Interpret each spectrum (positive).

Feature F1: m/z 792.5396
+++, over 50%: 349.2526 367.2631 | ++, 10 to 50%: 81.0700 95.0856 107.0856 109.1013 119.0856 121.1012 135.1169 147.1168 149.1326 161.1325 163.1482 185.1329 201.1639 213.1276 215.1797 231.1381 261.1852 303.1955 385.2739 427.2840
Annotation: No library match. No confident formula. Low-mass fragments fit 163.1482 C12H19+, 161.1325 C12H17+, 149.1326 C11H17+, 147.1168 C11H15+, 135.1169 C10H15+, 119.0856 C9H11+, 109.1013 C8H13+, 107.0856 C8H11+, 95.0856 C7H11+, 81.0700 C6H9+. Elutes at 9.2 min.

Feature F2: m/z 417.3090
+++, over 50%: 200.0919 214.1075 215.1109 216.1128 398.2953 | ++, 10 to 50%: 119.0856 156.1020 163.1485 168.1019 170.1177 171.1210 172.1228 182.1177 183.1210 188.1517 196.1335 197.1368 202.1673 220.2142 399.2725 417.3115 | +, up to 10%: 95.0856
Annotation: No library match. No confident formula. Low-mass fragments fit 170.1177 C9H16NO2+, 163.1485 C12H19+, 156.1020 C8H14NO2+, 119.0856 C9H11+, 95.0856 C7H11+. Elutes at 9.1 min.

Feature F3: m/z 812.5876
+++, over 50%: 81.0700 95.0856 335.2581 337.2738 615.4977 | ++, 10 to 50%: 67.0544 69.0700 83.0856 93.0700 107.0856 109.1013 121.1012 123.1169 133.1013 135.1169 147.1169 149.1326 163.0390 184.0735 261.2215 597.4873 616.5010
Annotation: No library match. No confident formula. Low-mass fragments fit 149.1326 C11H17+, 147.1169 C11H15+, 135.1169 C10H15+, 133.1013 C10H13+, 123.1169 C9H15+, 109.1013 C8H13+, 107.0856 C8H11+, 95.0856 C7H11+, 93.0700 C7H9+, 83.0856 C6H11+, 81.0700 C6H9+, 69.0700 C5H9+, 67.0544 C5H7+. Elutes at 9.1 min.

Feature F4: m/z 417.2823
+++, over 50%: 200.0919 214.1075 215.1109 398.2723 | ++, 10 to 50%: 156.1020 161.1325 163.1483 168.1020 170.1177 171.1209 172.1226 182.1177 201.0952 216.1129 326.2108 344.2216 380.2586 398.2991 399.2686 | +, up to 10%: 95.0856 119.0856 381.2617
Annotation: Ion C25H38NO4+, likely [M+H]+ of C25H37NO4; structure open. The selected precursor is its M+1 isotope peak. Estimated probability 0.84. Elutes at 9.1 min.

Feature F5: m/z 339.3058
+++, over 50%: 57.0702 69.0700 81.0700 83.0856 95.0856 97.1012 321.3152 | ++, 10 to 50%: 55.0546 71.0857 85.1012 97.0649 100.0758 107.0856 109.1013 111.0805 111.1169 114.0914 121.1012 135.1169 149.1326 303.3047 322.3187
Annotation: Ion formula probably C25H39+. This ion alone may not settle the call. Estimated probability 0.68. Elutes at 9.2 min.
Peak assignments: 55.0546 C4H7+; 57.0702 C4H9+; 69.0700 C5H9+; 71.0857 C5H11+; 81.0700 C6H9+; 83.0856 C6H11+; 85.1012 C6H13+; 95.0856 C7H11+; 97.1012 C7H13+; 107.0856 C8H11+; 109.1013 C8H13+; 111.1169 C8H15+; 135.1169 C10H15+; 149.1326 C11H17+

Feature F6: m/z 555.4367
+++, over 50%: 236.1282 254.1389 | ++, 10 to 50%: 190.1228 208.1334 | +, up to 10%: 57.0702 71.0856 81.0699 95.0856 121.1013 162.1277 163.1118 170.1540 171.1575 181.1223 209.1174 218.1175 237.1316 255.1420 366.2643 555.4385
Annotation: Ion formula probably C31H59N2O6+. Estimated probability 0.57. Elutes at 9.2 min.
Peak assignments: 57.0702 C4H9+; 71.0856 C5H11+; 162.1277 C11H16N+; 163.1118 C11H15O+; 170.1540 C10H20NO+; 190.1228 C12H16NO+; 208.1334 C12H18NO2+; 218.1175 C13H16NO2+; 236.1282 C13H18NO3+; 254.1389 C13H20NO4+; 366.2643 C21H36NO4+; 555.4385 C31H59N2O6+ precursor

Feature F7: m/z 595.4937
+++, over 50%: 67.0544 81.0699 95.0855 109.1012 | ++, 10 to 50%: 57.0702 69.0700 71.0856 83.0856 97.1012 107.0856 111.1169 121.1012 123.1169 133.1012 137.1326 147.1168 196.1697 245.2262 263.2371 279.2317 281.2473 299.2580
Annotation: Ion C36H67O6+, likely [M+H]+ of C36H66O6; structure open. Estimated probability 0.80. Elutes at 9.2 min.
Peak assignments: 57.0702 C4H9+; 67.0544 C5H7+; 69.0700 C5H9+; 71.0856 C5H11+; 81.0699 C6H9+; 83.0856 C6H11+; 95.0855 C7H11+; 97.1012 C7H13+; 107.0856 C8H11+; 109.1012 C8H13+; 111.1169 C8H15+; 123.1169 C9H15+; 133.1012 C10H13+; 137.1326 C10H17+; 147.1168 C11H15+; 245.2262 C18H29+; 263.2371 C18H31O+; 279.2317 C18H31O2+; 281.2473 C18H33O2+; 299.2580 C18H35O3+

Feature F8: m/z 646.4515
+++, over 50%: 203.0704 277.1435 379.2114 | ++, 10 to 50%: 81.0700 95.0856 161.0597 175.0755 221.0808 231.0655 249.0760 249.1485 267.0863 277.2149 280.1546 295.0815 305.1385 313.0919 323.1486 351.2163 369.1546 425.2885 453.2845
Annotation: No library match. No confident formula. Low-mass fragments fit 95.0856 C7H11+, 81.0700 C6H9+. Elutes at 9.2 min.

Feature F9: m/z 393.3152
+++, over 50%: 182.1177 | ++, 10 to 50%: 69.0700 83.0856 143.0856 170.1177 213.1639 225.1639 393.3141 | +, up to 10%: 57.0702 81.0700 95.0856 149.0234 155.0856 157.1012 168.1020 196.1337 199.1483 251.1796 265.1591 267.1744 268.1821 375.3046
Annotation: The ion is C28H41O+. This scan alone may not settle the call. Elutes at 9.2 min.

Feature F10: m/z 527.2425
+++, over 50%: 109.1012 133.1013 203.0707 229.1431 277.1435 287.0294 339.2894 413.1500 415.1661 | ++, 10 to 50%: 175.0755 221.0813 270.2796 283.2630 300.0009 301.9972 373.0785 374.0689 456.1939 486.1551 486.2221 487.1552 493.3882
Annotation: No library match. Candidate ion formulas, none certain: C25H39N2O8S+ (69% of fragment height). Low-mass fragments fit 133.1013 C10H13+, 109.1012 C8H13+. Elutes at 9.1 min.

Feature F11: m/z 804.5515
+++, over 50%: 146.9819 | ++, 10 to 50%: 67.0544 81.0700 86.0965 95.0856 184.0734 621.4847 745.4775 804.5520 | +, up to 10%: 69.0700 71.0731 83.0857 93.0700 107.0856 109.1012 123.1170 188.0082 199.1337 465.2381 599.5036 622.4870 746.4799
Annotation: Tentatively the lipid PC 36:4 (C44H80NO8P, [M+Na]+). Estimated probability 0.60. Elutes at 9.1 min.
Peak assignments: 67.0544 C5H7+; 69.0700 C5H9+; 81.0700 C6H9+; 83.0857 C6H11+; 86.0965 C5H12N+; 93.0700 C7H9+; 95.0856 C7H11+; 109.1012 C8H13+; 146.9819 C2H5NaO4P+; 188.0082 C4H8NNaO4P+; 745.4775 C41H71NaO8P+ (C3H9N lost); 804.5520 C44H80NNaO8P+ precursor

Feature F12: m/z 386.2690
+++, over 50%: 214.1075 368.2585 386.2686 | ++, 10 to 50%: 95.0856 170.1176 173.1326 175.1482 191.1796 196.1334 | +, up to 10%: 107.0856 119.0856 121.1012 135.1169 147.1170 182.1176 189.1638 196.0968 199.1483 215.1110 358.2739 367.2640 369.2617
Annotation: Ion C24H36NO3+, likely [M+H]+ of C24H35NO3; structure open. Estimated probability 0.92. Elutes at 9.2 min.
Peak assignments: 95.0856 C7H11+; 107.0856 C8H11+; 119.0856 C9H11+; 135.1169 C10H15+; 147.1170 C11H15+; 170.1176 C9H16NO2+; 173.1326 C13H17+; 175.1482 C13H19+; 182.1176 C10H16NO2+; 189.1638 C14H21+; 191.1796 C14H23+; 196.0968 C10H14NO3+; 196.1334 C11H18NO2+; 199.1483 C15H19+; 358.2739 C23H36NO2+ (CO lost); 368.2585 C24H34NO2+ (H2O lost); 386.2686 C24H36NO3+ precursor

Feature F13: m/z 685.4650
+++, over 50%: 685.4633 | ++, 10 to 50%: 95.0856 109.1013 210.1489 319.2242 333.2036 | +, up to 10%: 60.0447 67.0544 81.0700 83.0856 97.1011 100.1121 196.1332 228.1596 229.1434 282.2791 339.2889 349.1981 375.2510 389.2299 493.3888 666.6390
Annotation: Ion formula probably C39H66NaO8+. This ion alone may not settle the call. Estimated probability 0.65. Elutes at 9.1 min.
Peak assignments: 67.0544 C5H7+; 81.0700 C6H9+; 83.0856 C6H11+; 95.0856 C7H11+; 97.1011 C7H13+; 109.1013 C8H13+; 229.1434 C12H21O4+; 319.2242 C18H32NaO3+; 333.2036 C18H30NaO4+; 339.2889 C21H39O3+; 349.1981 C18H30NaO5+; 375.2510 C21H36NaO4+; 389.2299 C21H34NaO5+; 685.4633 C39H66NaO8+ precursor

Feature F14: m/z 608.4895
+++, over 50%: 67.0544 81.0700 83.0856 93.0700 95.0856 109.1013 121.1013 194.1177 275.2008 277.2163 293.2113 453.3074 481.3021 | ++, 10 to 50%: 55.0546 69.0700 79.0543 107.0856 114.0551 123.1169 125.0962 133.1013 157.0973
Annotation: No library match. Candidate ion formulas, none certain: C36H66NO6+ (91% of fragment height). Assuming C36H66NO6+: fragment formulas: 293.2113 C18H29O3+, 277.2163 C18H29O2+, 275.2008 C18H27O2+, 194.1177 C11H16NO2+, 133.1013 C10H13+, 125.0962 C8H13O+, 123.1169 C9H15+, 109.1013 C8H13+, 107.0856 C8H11+, 95.0856 C7H11+, 93.0700 C7H9+, 83.0856 C6H11+, 81.0700 C6H9+, 79.0543 C6H7+, 69.0700 C5H9+, 67.0544 C5H7+, 55.0546 C4H7+. Elutes at 9.1 min.

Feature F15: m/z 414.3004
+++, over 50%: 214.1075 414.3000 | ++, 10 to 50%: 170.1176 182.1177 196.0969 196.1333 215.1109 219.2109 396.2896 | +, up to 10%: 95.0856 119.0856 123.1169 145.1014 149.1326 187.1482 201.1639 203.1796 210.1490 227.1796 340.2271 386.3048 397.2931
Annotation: Ion C26H40NO3+, likely [M+H]+ of C26H39NO3; structure open. Estimated probability 0.99. Elutes at 9.2 min.
Peak assignments: 95.0856 C7H11+; 119.0856 C9H11+; 123.1169 C9H15+; 145.1014 C11H13+; 149.1326 C11H17+; 170.1176 C9H16NO2+; 182.1177 C10H16NO2+; 187.1482 C14H19+; 196.0969 C10H14NO3+; 196.1333 C11H18NO2+; 201.1639 C15H21+; 203.1796 C15H23+; 210.1490 C12H20NO2+; 219.2109 C16H27+; 227.1796 C17H23+; 340.2271 C22H30NO2+ (C4H10O lost); 386.3048 C25H40NO2+ (CO lost); 396.2896 C26H38NO2+ (H2O lost); 414.3000 C26H40NO3+ precursor
Chance of each structure for C26H39NO3 [M+H]+: CC=C(C)C1C=CC2CC(C)CC(C)C2C1C(O)=C1C(=O)C(C(C)CC)N(C)C1=O, p=28%; Trichobotrysin E, CC=C(C)C1C(C)=CC2CCCC(C)C2C1C(O)=C1C(=O)C(C(C)CC)N(C)C1=O, p=17%; something else, p=55%

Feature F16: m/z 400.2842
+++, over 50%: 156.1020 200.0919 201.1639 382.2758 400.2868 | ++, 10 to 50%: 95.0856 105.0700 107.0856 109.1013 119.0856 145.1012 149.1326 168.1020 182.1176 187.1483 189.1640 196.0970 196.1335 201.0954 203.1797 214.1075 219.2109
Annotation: Ion C25H38NO3+, likely [M+H]+ of C25H37NO3; structure open. Estimated probability 0.92. Elutes at 9.1 min.
Peak assignments: 95.0856 C7H11+; 105.0700 C8H9+; 107.0856 C8H11+; 109.1013 C8H13+; 119.0856 C9H11+; 145.1012 C11H13+; 149.1326 C11H17+; 156.1020 C8H14NO2+; 168.1020 C9H14NO2+; 182.1176 C10H16NO2+; 187.1483 C14H19+; 189.1640 C14H21+; 196.0970 C10H14NO3+; 196.1335 C11H18NO2+; 201.1639 C15H21+; 203.1797 C15H23+; 219.2109 C16H27+; 382.2758 C25H36NO2+ (H2O lost); 400.2868 C25H38NO3+ precursor
Chance of each structure for C25H37NO3 [M+H]+: CC=C(C)C1C(C)=CC2CCCC(C)C2C1C(=O)C1=C(O)C(C(C)C)N(C)C1=O, p=42%; CC=C(C)C1C(C)=CC2CCCC(C)C2C1C(O)=C1C(=O)NC(C(C)CC)C1=O (in silico), p=4%; something else, p=54%

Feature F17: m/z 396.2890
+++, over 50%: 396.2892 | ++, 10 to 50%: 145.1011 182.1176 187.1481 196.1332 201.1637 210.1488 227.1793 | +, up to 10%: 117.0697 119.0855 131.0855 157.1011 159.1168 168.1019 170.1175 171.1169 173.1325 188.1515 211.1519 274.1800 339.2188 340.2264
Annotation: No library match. Candidate ion formulas, none certain: C26H38NO2+ (94% of fragment height). Assuming C26H38NO2+: main product ions: 340.2264 C22H30NO2+, 274.1800 C17H24NO2+, 227.1793 C17H23+, 210.1488 C12H20NO2+, 201.1637 C15H21+, 196.1332 C11H18NO2+, 187.1481 C14H19+, 182.1176 C10H16NO2+, 173.1325 C13H17+, 171.1169 C13H15+, 170.1175 C9H16NO2+, 168.1019 C9H14NO2+, 159.1168 C12H15+, 157.1011 C12H13+, 145.1011 C11H13+, 131.0855 C10H11+, 119.0855 C9H11+, 117.0697 C9H9+. Precursor loses C4H8 to 340.2264. Elutes at 9.1 min.

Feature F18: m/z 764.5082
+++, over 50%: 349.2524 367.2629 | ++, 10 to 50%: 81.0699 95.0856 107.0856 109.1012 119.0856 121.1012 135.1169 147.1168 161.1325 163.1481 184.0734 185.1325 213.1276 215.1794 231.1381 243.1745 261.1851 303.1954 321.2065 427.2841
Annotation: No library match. No confident formula. Low-mass fragments fit 163.1481 C12H19+, 161.1325 C12H17+, 147.1168 C11H15+, 135.1169 C10H15+, 119.0856 C9H11+, 109.1012 C8H13+, 107.0856 C8H11+, 95.0856 C7H11+, 81.0699 C6H9+. Elutes at 9.2 min.

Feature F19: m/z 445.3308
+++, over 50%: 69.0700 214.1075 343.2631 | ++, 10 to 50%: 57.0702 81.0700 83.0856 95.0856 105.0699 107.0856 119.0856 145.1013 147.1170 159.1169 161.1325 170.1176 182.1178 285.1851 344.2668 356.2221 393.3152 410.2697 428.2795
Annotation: Ion formula probably C28H45O4+. Estimated probability 0.81. Elutes at 9.1 min.
Peak assignments: 57.0702 C4H9+; 69.0700 C5H9+; 81.0700 C6H9+; 83.0856 C6H11+; 95.0856 C7H11+; 105.0699 C8H9+; 107.0856 C8H11+; 119.0856 C9H11+; 145.1013 C11H13+; 147.1170 C11H15+; 159.1169 C12H15+; 161.1325 C12H17+; 285.1851 C19H25O2+; 343.2631 C23H35O2+

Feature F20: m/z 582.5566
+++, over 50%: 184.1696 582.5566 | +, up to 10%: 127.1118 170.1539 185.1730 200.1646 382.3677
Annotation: Ion formula probably C35H72N3O3+. This scan alone may not settle the call. Estimated probability 0.72. Elutes at 9.1 min.
Peak assignments: 127.1118 C8H15O+; 170.1539 C10H20NO+; 184.1696 C11H22NO+; 200.1646 C11H22NO2+; 382.3677 C24H48NO2+; 582.5566 C35H72N3O3+ precursor

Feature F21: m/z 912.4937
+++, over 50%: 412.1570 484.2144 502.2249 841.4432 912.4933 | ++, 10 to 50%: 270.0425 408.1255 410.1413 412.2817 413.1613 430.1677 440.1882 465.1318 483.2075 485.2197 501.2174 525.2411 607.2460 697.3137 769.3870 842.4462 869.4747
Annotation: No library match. No confident formula. Elutes at 9.1 min.

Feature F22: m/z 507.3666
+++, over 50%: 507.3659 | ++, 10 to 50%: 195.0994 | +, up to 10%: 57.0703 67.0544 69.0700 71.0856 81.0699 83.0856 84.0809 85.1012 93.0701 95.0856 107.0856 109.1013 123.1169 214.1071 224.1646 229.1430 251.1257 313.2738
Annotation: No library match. No confident formula. Low-mass fragments fit 123.1169 C9H15+, 109.1013 C8H13+, 107.0856 C8H11+, 95.0856 C7H11+, 93.0701 C7H9+, 85.1012 C6H13+, 84.0809 C5H10N+, 83.0856 C6H11+, 81.0699 C6H9+, 71.0856 C5H11+, 69.0700 C5H9+, 67.0544 C5H7+, 57.0703 C4H9+. Elutes at 9.1 min.

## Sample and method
Sample origin: Alternaria
Mass spectrometer: Q Exactive
Study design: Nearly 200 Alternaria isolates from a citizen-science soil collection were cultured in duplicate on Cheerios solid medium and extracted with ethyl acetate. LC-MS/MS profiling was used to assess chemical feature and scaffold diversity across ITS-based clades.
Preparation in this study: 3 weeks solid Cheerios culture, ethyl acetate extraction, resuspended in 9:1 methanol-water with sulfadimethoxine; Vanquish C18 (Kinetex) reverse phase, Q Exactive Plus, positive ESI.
Extract: ethyl acetate
Time: 3 weeks
Method: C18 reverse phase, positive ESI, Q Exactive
Material: fungal culture extract
Dataset: Chemical and Genetic Fungal Diversity
